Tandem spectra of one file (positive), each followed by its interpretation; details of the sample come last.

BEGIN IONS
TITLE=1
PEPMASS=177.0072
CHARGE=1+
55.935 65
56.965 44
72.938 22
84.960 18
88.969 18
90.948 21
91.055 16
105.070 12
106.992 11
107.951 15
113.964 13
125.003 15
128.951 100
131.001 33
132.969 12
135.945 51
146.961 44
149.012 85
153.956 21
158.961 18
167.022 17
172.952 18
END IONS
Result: Probably not a sample metabolite as such: iron adduct ion, FeC2H9N4O2+. Confidence 0.94. tR 6.9 min.

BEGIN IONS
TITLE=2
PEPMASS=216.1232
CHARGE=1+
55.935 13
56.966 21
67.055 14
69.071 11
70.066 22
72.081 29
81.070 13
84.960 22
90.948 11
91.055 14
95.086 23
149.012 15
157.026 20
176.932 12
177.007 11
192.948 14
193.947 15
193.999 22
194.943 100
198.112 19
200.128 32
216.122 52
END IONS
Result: Precursor loses H2O to 198.112, C6H10O4 to 70.066. Ion formula probably C10H18NO4+. A better scan would help confirm this. Much of the strong signal is not assigned to this ion. tR 6.9 min.

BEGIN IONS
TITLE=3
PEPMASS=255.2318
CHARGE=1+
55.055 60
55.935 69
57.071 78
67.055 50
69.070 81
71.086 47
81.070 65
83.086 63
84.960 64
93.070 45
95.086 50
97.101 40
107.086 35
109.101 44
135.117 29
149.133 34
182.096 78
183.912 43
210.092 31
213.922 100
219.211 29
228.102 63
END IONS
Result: Precursor loses 2 H2O to 219.211. Assigned ions: 83.086 C6H11+, 81.070 C6H9+, 69.070 C5H9+, 67.055 C5H7+, 57.071 C4H9+, 55.055 C4H7+. Ion formula C16H31O2+; adduct and structure open. Likely class: Fatty Acyls. Confidence 1.00. tR 6.9 min.

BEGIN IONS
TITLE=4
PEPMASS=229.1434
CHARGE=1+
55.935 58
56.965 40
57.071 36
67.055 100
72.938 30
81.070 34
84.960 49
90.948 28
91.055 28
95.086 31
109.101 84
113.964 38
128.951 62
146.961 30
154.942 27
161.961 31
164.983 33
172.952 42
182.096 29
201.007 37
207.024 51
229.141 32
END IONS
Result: Low-mass fragments fit 109.101 C8H13+, 67.055 C5H7+, 57.071 C4H9+. tR 7.0 min.

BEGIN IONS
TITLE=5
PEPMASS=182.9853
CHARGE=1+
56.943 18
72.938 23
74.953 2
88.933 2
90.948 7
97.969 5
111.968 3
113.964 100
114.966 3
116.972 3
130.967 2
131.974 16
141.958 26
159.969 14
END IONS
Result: Likely inorganic or metal-containing ion. Confidence 0.80. tR 7.0 min.

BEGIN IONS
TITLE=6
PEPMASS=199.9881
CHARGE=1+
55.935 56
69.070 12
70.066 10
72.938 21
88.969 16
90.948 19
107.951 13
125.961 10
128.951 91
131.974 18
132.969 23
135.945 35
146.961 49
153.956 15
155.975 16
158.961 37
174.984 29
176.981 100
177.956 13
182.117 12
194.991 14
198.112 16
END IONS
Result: Likely inorganic or metal-containing ion. Confidence 0.80. tR 6.9 min.

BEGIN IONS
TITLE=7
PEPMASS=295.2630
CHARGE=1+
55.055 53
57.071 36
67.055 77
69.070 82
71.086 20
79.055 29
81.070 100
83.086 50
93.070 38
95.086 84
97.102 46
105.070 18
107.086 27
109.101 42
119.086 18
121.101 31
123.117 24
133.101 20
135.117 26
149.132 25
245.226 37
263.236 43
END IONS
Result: A weak lead: FA 18:1;O methyl ester, C19H36O3, [M+H-H2O]+. Confidence 0.66. tR 6.9 min.

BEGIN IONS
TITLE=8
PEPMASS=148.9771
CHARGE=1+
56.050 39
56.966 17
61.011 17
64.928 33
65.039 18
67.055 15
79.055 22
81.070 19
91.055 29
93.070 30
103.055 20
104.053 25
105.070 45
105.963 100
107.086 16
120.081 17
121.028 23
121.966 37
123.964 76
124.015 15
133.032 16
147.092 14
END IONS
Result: Likely inorganic or metal-containing ion. A better scan would help confirm this. Confidence 0.78. tR 6.9 min.

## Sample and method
Mass spectrometer: Q Exactive Plus
Study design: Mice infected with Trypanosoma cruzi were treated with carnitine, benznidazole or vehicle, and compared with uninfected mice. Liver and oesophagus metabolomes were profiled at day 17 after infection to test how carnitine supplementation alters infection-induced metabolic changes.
Run type: blank
Method: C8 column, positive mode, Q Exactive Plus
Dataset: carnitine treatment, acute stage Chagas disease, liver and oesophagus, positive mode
